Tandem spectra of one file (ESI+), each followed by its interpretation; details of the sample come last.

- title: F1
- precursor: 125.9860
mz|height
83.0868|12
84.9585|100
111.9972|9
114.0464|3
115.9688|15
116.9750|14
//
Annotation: Reads as inorganic or metal-containing ion. It comes off at 490 s.

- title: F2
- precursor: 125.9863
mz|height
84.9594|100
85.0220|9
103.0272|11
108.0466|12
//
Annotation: Reads as inorganic or metal-containing ion. This scan alone may not settle the call. It comes off at 493 s.

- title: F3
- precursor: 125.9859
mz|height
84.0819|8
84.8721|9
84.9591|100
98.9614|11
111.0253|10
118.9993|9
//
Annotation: Reads as inorganic or metal-containing ion. It comes off at 505 s.

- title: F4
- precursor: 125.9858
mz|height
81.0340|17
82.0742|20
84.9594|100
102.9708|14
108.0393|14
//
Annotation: Probably not a sample metabolite as such: calcium adduct ion, CaC3H4NO2+. This scan alone may not settle the call. It comes off at 515 s.

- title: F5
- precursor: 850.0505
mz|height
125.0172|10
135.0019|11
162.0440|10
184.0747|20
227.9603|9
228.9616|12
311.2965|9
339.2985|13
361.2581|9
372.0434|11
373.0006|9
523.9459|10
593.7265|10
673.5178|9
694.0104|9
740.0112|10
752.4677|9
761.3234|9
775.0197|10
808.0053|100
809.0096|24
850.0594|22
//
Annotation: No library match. No formula scored well. Neutral losses: C3H6 to 808.0053, C2H5NO2 to 775.0197. It comes off at 526 s.

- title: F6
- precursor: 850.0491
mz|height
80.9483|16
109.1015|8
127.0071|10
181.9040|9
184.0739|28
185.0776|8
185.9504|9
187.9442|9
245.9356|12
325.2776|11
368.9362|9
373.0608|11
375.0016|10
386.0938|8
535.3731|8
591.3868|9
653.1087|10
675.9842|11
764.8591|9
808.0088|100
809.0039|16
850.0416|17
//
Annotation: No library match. No formula scored well. Low-mass fragments fit 109.1015 C8H13+. It comes off at 528 s.

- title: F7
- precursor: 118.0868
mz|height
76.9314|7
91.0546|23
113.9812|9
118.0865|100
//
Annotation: Best ion formula, uncertain: C5H12NO2+. This scan alone may not settle the call. It comes off at 538 s.

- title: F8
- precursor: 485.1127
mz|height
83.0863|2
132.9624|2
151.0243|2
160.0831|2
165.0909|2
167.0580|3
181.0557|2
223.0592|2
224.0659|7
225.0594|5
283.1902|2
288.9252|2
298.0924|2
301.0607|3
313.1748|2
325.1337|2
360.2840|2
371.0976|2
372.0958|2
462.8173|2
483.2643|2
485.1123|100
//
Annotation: Best ion formula, uncertain: C23H21F3N2NaO3S+. This ion alone may not settle the call. It comes off at 540 s.
Fragment ions: 485.1123 C23H21F3N2NaO3S+ (precursor) | 224.0659 C10H10F3NNa+ | 181.0557 C4H9F3N2NaO+ | 165.0909 C10H13O2+ | 132.9624 C3FNO2S+• | 83.0863 C6H11+

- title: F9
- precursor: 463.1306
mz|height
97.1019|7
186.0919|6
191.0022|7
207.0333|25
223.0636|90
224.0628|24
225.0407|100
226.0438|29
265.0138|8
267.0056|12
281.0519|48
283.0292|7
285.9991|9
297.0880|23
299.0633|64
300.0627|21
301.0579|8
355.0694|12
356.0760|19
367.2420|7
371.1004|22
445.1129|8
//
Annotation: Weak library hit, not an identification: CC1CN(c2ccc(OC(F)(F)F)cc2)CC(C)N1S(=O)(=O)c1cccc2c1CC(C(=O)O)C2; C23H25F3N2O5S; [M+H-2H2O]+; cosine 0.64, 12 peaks. No formula scored well. Low-mass fragments fit 97.1019 C7H13+. It comes off at 540 s.

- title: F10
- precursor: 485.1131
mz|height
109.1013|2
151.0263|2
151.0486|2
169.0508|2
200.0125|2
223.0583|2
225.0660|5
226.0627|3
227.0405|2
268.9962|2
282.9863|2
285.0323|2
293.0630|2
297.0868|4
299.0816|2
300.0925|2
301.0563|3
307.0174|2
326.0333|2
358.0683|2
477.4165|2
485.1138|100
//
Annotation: Best ion formula, uncertain: C23H21F3N2NaO3S+. This ion alone may not settle the call. It comes off at 541 s.
Fragment ions: 485.1138 C23H21F3N2NaO3S+ (precursor) | 109.1013 C8H13+

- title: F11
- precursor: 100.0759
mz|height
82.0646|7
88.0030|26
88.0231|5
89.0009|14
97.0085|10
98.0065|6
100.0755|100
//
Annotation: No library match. No formula scored well. Neutral losses: H2O to 82.0646. Low-mass fragments fit 82.0646 C5H8N+. It comes off at 543 s.

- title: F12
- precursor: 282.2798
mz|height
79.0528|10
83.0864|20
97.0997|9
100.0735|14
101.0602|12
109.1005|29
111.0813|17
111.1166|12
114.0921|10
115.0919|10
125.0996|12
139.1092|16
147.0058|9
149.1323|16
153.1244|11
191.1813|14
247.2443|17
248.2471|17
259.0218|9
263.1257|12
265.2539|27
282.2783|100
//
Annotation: Probably FA 18:1 amide, C18H35NO, as [M+H]+. It comes off at 557 s.

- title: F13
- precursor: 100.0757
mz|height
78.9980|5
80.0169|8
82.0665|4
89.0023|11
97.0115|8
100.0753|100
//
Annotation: Best ion formula, uncertain: C5H10NO+. Possibly formed in the source. It comes off at 557 s.

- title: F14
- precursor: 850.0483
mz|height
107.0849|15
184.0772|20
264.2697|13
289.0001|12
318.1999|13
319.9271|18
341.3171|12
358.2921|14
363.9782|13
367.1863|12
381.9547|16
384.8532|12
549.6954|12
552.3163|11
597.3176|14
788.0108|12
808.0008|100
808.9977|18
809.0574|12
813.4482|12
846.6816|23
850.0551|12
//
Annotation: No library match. No formula scored well. Neutral losses: C3H6 to 808.0008. Low-mass fragments fit 107.0849 C8H11+. It comes off at 558 s.

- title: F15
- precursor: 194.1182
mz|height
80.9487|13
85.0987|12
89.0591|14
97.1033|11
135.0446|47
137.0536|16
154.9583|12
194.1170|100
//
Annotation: Best ion formula, uncertain: C11H16NO2+. This scan alone may not settle the call. It comes off at 558 s.

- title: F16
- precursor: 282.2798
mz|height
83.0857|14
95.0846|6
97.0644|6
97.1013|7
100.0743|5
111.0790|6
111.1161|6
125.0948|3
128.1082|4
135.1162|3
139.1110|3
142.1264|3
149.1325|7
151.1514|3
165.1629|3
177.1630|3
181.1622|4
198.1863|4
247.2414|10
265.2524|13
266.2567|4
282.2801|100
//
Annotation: C18H36NO+; most likely C18H35NO as [M+H]+. No structure assigned. It comes off at 559 s.
Fragment ions: 282.2801 C18H36NO+ (precursor) | 265.2524 C18H33O+ (loss of NH3) | 247.2414 C18H31+ (loss of H2O + NH3) | 165.1629 C12H21+ (loss of C6H15NO) | 149.1325 C11H17+ (loss of C7H19NO) | 139.1110 C9H15O+ (loss of C9H21N) | 135.1162 C10H15+ (loss of C8H21NO) | 111.1161 C8H15+ (loss of C10H21NO) | 97.1013 C7H13+ (loss of C11H23NO) | 97.0644 C6H9O+ (loss of C12H27N) | 95.0846 C7H11+ (loss of C11H25NO) | 83.0857 C6H11+ (loss of C12H25NO)

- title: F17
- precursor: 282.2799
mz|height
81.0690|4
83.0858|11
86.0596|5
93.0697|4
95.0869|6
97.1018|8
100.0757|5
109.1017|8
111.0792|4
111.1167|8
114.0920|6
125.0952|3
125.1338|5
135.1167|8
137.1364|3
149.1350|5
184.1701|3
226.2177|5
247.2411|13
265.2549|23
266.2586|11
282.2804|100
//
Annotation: The ion is C18H36NO+. It comes off at 560 s.
Fragment ions: 282.2804 C18H36NO+ (precursor) | 247.2411 C18H31+ (loss of H2O + NH3) | 184.1701 C11H22NO+ (loss of C7H14) | 135.1167 C10H15+ (loss of C8H21NO) | 125.0952 C8H13O+ (loss of C10H23N) | 114.0920 C6H12NO+ (loss of C12H24) | 111.1167 C8H15+ (loss of C10H21NO) | 109.1017 C8H13+ (loss of C10H23NO) | 100.0757 C5H10NO+ (loss of C13H26) | 97.1018 C7H13+ (loss of C11H23NO) | 93.0697 C7H9+ (loss of C11H27NO) | 86.0596 C4H8NO+ (loss of C14H28) | 83.0858 C6H11+ (loss of C12H25NO) | 81.0690 C6H9+

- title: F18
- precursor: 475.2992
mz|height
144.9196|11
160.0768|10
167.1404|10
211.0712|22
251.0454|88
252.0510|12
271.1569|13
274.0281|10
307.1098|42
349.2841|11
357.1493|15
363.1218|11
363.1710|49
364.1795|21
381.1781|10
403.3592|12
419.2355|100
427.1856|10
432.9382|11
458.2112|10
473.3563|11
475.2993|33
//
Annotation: Best ion formula, uncertain: C28H44O4P+. This scan alone may not settle the call. It comes off at 567 s.
Fragment ions: 475.2993 C28H44O4P+ (precursor) | 419.2355 C24H36O4P+ (loss of C4H8) | 364.1795 C20H29O4P+• | 363.1710 C20H28O4P+ (loss of C8H16) | 307.1098 C16H20O4P+ (loss of C12H24) | 251.0454 C12H12O4P+

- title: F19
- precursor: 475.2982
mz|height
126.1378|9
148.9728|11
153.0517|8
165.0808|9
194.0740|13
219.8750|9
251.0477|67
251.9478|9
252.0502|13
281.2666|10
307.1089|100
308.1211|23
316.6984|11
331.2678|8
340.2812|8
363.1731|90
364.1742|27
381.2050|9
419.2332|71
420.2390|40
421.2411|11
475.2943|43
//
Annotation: Best ion formula, uncertain: C28H44O4P+. It comes off at 568 s.
Fragment ions: 475.2943 C28H44O4P+ (precursor) | 419.2332 C24H36O4P+ (loss of C4H8) | 363.1731 C20H28O4P+ (loss of C8H16) | 307.1089 C16H20O4P+ (loss of C12H24)
Candidates for C28H43O4P [M+H]+, with the chance of each: CC(C)(C)CC(C)(C)c1ccc(OP(=O)(O)Oc2ccc(C(C)(C)CC(C)(C)C)cc2)cc1 7% | bis(2,4-ditert-butylphenyl) hydrogen phosphate, CC(C)(C)c1ccc(OP(=O)(O)Oc2ccc(C(C)(C)C)cc2C(C)(C)C)c(C(C)(C)C)c1 6% | none of these 87%

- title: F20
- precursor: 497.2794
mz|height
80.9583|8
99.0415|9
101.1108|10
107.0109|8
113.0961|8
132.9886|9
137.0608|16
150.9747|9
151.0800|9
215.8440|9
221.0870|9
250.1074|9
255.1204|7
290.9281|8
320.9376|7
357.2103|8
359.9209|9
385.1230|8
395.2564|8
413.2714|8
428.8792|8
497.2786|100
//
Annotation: Best ion formula, uncertain: C28H43NaO4P+. This ion alone may not settle the call. It comes off at 569 s.

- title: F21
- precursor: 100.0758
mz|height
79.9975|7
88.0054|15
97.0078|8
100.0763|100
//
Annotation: Best ion formula, uncertain: C5H10NO+. It comes off at 573 s.

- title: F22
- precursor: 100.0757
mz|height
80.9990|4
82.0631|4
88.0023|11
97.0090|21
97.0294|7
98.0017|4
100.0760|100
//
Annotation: Best ion formula, uncertain: C5H10NO+. This scan alone may not settle the call. It comes off at 575 s.

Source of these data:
Mass spectrometer: maXis 4G
Run details: method: maXis 4G LC-MS; run type: blank
Study: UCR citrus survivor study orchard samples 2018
